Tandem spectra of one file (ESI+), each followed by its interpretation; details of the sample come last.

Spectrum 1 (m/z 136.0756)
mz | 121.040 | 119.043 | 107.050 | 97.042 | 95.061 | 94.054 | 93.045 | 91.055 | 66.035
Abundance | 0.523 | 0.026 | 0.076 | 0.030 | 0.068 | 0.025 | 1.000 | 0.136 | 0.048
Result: The ion is C8H10NO+. A better scan would help confirm this. Much of the strong signal is not assigned to this ion. RT 0.4 min.

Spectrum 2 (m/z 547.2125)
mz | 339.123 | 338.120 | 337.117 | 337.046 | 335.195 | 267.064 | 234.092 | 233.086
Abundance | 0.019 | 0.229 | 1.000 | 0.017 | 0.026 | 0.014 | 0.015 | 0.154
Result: Formula candidates: C27H35N2O8S+ (100% of fragment height). RT 4.3 min.

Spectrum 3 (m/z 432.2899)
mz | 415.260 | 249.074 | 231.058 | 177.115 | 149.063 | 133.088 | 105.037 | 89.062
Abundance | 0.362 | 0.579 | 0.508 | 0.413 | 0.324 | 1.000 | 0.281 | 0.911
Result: Best ion formula, uncertain: C24H38N3O4+. A better scan would help confirm this. RT 3.0 min.
Fragment ions: m/z 415.260 C24H35N2O4+ (loss of NH3)

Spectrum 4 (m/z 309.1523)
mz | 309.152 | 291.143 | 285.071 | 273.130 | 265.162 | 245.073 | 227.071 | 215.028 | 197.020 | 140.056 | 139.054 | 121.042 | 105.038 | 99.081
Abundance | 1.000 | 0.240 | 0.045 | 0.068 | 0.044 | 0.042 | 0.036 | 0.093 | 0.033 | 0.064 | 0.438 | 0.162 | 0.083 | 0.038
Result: Mass differences fit H2O to 291.143, 2 H2O to 273.130, CO2 to 265.162. RT 3.4 min.

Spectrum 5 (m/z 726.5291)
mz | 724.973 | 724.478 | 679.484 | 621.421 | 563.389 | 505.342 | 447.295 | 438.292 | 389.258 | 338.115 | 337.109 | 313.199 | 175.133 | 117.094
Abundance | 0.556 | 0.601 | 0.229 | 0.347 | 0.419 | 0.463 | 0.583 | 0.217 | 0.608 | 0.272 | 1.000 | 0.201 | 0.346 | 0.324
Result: Unassigned. RT 9.2 min.

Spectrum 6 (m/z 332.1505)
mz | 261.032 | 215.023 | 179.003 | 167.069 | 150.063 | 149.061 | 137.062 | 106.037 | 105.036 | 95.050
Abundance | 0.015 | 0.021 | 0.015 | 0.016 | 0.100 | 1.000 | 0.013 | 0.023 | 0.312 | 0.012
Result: [M+NH4]+ of C18H18O5, probably Diethylene glycol dibenzoate, O=C(OCCOCCOC(=O)c1ccccc1)c1ccccc1. Likely class: Benzene and substituted derivatives. A better scan would help confirm this. RT 1.9 min.
Ranked candidates for C18H18O5 [M+NH4]+: 83% Diethylene glycol dibenzoate, O=C(OCCOCCOC(=O)c1ccccc1)c1ccccc1; 17% other
Fragment ions: m/z 149.061 C9H9O2+

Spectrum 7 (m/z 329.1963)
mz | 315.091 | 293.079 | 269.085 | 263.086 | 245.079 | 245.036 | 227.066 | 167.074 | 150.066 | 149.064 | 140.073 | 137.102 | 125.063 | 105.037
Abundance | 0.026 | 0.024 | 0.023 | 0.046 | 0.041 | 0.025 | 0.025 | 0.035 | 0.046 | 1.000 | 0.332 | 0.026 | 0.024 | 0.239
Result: Best ion formula, uncertain: C17H29O6+. Another ion of the same compound would help confirm this. Much of the strong signal is not assigned to this ion. RT 3.5 min.

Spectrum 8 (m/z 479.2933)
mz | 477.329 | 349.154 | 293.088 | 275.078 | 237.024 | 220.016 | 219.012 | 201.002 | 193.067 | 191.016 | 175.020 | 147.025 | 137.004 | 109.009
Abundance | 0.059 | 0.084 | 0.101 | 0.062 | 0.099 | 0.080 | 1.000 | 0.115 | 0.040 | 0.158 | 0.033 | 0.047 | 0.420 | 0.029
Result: Formula candidates: C26H43N2O4S+ (84% of fragment height). RT 7.4 min.

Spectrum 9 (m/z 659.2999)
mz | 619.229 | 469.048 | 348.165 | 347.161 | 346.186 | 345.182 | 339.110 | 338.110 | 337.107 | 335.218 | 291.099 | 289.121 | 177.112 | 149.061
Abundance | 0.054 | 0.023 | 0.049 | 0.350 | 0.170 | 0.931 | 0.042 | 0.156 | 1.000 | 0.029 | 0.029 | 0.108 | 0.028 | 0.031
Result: Formula candidates: C35H48O10P+ (93% of fragment height). RT 6.5 min.

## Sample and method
Organism or sample type: Homo sapiens
Acquired on: maXis
Preparation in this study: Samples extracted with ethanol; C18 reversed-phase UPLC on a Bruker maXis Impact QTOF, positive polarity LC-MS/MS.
Method: C18 RP-UPLC maXis Impact positive mode
Material: skin swab
Clinical group: healthy late preterm infant
MassIVE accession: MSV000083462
